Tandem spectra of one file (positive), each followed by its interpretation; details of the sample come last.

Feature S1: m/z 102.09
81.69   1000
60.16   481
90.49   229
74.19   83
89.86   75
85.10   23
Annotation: Tentative composition C5H12NO+. This scan alone may not settle the call. RT 2188 s. Energy setting: 35.

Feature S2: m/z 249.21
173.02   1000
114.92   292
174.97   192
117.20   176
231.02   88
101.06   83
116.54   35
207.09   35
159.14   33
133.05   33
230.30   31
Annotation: Tentative composition C13H29O4+. This spectrum alone may not be enough to confirm it. RT 2191 s. Energy setting: 35.

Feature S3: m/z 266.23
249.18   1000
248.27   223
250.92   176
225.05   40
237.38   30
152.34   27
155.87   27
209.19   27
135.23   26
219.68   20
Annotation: Tentative composition C13H32NO4+. This spectrum alone may not be enough to confirm it. RT 2192 s. Energy setting: 35.

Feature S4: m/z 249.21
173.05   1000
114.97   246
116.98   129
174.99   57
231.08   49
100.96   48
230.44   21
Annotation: Tentative composition C13H29O4+. This spectrum alone may not be enough to confirm it. RT 2193 s. Energy setting: 35.

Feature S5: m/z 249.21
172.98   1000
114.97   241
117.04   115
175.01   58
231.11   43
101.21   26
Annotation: Tentative composition C13H29O4+. This spectrum alone may not be enough to confirm it. RT 2196 s. Energy setting: 35.

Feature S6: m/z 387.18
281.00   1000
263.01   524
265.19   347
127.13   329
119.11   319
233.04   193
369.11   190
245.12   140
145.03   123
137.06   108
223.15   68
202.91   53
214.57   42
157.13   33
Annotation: Tentative composition C22H27O6+. This spectrum alone may not be enough to confirm it. RT 2197 s. Energy setting: 35.

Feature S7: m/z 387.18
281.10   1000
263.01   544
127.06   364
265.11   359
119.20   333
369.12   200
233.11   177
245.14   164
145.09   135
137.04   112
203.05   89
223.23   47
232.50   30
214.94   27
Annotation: Tentative composition C22H27O6+. This spectrum alone may not be enough to confirm it. RT 2198 s. Energy setting: 35.

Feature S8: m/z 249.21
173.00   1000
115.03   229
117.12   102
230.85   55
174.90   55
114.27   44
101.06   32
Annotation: Tentative composition C13H29O4+. This spectrum alone may not be enough to confirm it. RT 2199 s. Energy setting: 35.

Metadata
Listed for the study as a whole: Physcomitrium patens, blank sample
Acquired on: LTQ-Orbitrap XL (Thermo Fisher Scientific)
Sample metadata: tissue: gametophore; strain: Gransden; treatment: control; organism: Physcomitrium patens
Data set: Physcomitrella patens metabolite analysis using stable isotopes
